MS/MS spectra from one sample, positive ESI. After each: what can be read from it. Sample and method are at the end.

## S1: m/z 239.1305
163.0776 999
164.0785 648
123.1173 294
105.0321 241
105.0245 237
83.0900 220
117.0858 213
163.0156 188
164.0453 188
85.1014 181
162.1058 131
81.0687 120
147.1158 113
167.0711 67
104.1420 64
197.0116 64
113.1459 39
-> By mass alone: 123.1173 C9H15+, 85.1014 C6H13+. No confident formula. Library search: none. Retention 2.8 min.

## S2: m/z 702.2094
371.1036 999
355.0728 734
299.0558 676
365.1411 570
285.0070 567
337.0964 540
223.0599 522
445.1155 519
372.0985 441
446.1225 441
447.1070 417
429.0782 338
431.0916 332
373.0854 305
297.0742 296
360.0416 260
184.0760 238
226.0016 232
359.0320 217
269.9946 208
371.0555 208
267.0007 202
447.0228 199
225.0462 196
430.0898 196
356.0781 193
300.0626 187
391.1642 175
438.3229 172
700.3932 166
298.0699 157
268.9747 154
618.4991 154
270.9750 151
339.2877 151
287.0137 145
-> Likely siloxane background ion. A better scan would help confirm this. Estimated probability 0.93. Retention 8.7 min.

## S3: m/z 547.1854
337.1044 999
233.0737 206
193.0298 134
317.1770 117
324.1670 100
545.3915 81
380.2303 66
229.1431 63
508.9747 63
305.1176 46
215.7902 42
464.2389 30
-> Ranked ion formulas (unconfirmed): C25H31N4O8S+ (score 0.09, explains 78%). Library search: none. Retention 8.7 min.

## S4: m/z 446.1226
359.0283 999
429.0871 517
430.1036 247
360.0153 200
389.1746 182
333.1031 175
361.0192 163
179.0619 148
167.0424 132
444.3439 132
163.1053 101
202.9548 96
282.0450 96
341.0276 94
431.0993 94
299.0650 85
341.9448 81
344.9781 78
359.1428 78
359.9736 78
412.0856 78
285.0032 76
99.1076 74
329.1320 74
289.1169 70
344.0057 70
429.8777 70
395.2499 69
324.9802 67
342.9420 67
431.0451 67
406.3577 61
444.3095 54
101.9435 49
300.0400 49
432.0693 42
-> Ranked ion formulas (unconfirmed): C17H24N3O9S+ (score 0.08, explains 72%). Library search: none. Retention 9.1 min.

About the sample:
Acquired on: maXis
Method: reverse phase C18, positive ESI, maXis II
Run type: blank
Dataset: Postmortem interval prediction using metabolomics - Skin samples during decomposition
